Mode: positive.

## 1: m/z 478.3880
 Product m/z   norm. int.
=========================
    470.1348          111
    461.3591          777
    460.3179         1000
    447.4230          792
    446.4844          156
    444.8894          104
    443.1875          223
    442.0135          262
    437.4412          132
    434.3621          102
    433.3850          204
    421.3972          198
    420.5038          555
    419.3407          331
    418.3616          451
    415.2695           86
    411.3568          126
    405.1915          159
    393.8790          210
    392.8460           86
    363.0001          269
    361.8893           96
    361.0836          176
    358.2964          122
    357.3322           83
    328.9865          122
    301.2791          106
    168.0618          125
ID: Tentative composition C29H52NO4+. Some main peaks are unassigned, so the spectrum may be mixed. tR 33.5 min.

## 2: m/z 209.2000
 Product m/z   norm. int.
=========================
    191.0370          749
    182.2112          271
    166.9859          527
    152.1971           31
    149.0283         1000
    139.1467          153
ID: Tentative composition C13H25N2+. A better scan would help confirm this. Some main peaks are unassigned, so the spectrum may be mixed. tR 33.0 min.

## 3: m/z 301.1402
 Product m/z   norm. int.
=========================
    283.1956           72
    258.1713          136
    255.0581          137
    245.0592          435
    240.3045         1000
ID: Tentative composition C16H22NaO4+. tR 32.5 min.

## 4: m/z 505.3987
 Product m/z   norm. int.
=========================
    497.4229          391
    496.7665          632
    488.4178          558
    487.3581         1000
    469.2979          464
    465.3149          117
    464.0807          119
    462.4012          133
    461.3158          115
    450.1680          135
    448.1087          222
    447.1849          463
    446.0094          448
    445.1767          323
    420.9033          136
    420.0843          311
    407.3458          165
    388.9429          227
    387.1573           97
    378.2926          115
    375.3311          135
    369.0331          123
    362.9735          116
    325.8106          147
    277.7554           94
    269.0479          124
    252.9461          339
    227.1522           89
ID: Tentative composition C30H53N2O4+. A better scan would help confirm this. Some main peaks are unassigned, so the spectrum may be mixed. tR 32.0 min.

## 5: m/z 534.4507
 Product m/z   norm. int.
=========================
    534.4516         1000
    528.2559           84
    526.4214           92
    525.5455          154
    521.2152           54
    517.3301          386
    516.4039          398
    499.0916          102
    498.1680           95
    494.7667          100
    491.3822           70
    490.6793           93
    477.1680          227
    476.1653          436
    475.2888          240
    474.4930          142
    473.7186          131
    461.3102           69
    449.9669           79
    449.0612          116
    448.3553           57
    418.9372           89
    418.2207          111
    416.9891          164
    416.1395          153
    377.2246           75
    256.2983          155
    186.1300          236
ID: Tentative composition C33H60NO4+. A better scan would help confirm this. Some main peaks are unassigned, so the spectrum may be mixed. tR 32.8 min.

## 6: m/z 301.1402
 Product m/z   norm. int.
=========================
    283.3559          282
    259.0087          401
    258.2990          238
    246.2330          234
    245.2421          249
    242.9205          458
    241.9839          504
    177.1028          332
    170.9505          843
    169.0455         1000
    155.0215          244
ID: Tentative composition C16H22NaO4+. tR 32.2 min.

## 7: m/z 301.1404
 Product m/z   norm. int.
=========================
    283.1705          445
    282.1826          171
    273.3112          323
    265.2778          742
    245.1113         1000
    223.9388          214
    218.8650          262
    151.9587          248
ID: Composition C16H22NaO4+; not identified further. A better scan would help confirm this. tR 31.9 min.

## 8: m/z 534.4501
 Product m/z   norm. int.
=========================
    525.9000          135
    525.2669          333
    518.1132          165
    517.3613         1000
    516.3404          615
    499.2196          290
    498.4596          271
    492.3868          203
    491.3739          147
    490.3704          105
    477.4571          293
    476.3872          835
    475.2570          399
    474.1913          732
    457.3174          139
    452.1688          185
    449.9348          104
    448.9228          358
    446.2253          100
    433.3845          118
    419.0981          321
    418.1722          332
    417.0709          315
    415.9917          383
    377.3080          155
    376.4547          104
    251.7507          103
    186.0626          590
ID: Tentative composition C33H60NO4+. A better scan would help confirm this. Some main peaks are unassigned, so the spectrum may be mixed. tR 31.4 min.

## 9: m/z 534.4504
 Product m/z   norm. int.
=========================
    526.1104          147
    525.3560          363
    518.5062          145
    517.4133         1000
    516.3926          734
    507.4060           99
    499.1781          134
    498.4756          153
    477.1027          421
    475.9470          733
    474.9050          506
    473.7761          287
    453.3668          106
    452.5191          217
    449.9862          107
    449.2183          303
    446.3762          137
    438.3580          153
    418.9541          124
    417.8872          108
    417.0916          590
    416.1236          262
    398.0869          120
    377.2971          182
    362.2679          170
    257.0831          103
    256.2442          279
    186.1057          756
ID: Tentative composition C33H60NO4+. tR 32.3 min.

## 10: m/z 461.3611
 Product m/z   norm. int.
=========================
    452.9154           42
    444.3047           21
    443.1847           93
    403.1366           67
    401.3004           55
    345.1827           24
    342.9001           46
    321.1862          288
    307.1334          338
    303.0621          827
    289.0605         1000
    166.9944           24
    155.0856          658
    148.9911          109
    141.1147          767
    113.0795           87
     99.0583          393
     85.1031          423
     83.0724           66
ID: Tentative composition C29H49O4+. Another ion of the same compound would help confirm this. Some main peaks are unassigned, so the spectrum may be mixed. tR 32.7 min.

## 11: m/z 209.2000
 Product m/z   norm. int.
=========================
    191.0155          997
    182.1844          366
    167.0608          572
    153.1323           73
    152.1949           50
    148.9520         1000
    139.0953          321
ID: Tentative composition C13H25N2+. A better scan would help confirm this. Some main peaks are unassigned, so the spectrum may be mixed. tR 32.3 min.

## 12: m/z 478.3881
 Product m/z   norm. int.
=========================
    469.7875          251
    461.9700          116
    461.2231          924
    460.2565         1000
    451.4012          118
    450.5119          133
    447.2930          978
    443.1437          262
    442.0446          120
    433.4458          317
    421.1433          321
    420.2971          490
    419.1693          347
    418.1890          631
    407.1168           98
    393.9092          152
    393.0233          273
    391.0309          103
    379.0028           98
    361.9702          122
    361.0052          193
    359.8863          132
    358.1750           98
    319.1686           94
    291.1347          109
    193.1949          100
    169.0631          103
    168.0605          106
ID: Tentative composition C29H52NO4+. Some main peaks are unassigned, so the spectrum may be mixed. tR 32.6 min.

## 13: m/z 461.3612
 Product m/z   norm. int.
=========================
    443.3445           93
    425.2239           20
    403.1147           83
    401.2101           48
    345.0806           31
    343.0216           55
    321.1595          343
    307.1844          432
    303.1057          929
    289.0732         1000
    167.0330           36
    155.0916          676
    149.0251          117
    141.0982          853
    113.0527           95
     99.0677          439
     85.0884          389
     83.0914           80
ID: Tentative composition C29H49O4+. Another ion of the same compound would help confirm this. Some main peaks are unassigned, so the spectrum may be mixed. tR 33.0 min.

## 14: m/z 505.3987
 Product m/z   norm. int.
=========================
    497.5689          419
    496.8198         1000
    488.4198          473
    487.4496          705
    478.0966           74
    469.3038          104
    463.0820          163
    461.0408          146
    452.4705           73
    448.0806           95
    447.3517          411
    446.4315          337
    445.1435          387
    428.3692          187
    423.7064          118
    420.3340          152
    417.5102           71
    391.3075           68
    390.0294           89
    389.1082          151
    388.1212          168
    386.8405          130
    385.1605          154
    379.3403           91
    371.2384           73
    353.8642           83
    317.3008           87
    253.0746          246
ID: Tentative composition C30H53N2O4+. A better scan would help confirm this. Some main peaks are unassigned, so the spectrum may be mixed. tR 33.6 min.

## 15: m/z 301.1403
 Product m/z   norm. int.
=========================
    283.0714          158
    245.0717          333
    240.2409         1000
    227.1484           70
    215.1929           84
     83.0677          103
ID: Tentative composition C16H22NaO4+. A better scan would help confirm this. tR 32.9 min.

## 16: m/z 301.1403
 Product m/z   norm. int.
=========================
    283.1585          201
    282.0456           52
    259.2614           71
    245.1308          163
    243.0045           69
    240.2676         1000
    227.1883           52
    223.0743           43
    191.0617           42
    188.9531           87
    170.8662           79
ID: Composition C16H22NaO4+; not identified further. Another ion of the same compound would help confirm this. tR 33.4 min.

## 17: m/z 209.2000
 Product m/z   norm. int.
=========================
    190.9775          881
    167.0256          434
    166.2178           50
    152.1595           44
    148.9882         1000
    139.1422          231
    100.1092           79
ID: Likely siloxane background ion. A better scan would help confirm this. Estimated probability 0.80. tR 33.5 min.

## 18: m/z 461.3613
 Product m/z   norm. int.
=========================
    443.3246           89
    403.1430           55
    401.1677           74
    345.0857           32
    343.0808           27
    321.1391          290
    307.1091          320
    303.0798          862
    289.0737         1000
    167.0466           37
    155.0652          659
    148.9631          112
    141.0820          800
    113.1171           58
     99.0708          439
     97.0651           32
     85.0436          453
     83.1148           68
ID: Tentative composition C29H49O4+. Another ion of the same compound would help confirm this. Some main peaks are unassigned, so the spectrum may be mixed. tR 32.0 min.

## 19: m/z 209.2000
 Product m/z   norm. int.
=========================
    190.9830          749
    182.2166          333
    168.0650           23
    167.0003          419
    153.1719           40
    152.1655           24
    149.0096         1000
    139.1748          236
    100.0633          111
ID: Tentative composition C13H25N2+. A better scan would help confirm this. Some main peaks are unassigned, so the spectrum may be mixed. tR 31.4 min.

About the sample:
Species: Homo sapiens
MS platform: LTQ Velos ETD
Run details: clinical group: reference population (no known metabolic disease); material: cerebrospinal fluid; method: lipidomics LC-MS/MS positive mode
Title: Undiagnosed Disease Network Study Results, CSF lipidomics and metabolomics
